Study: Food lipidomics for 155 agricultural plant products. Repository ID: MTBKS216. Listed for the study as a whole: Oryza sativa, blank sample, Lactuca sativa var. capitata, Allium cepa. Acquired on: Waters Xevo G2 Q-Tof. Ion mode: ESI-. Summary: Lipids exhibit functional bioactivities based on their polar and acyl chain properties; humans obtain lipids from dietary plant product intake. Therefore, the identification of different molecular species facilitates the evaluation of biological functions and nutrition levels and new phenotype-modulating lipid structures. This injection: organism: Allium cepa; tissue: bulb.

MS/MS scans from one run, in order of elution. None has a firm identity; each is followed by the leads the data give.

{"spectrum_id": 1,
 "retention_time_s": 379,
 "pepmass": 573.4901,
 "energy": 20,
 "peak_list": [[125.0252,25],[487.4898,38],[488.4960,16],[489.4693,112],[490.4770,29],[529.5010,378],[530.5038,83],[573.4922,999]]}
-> Ion formula probably C37H65O4-. A better scan would help confirm this. Confidence 0.74.
Assigned peaks: 125.0252: C6H5O3-; 487.4898: C34H63O- loss of C3H2O3; 489.4693: C33H61O2- loss of C4H4O2; 529.5010: C36H65O2- loss of CO2; 573.4922: C37H65O4- (precursor)

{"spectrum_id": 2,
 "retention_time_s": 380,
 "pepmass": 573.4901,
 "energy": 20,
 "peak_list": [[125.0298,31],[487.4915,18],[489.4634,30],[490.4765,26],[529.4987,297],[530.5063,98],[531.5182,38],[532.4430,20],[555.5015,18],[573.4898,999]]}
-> Ion formula probably C37H65O4-. A better scan would help confirm this. Confidence 0.74.
Assigned peaks: 487.4915: C34H63O- loss of C3H2O3; 529.4987: C36H65O2- loss of CO2; 573.4898: C37H65O4- (precursor)

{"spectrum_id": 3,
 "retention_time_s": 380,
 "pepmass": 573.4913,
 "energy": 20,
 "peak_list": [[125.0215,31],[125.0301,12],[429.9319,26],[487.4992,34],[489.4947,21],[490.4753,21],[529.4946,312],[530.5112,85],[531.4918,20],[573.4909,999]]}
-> Ion formula probably C37H65O4-. A better scan would help confirm this.
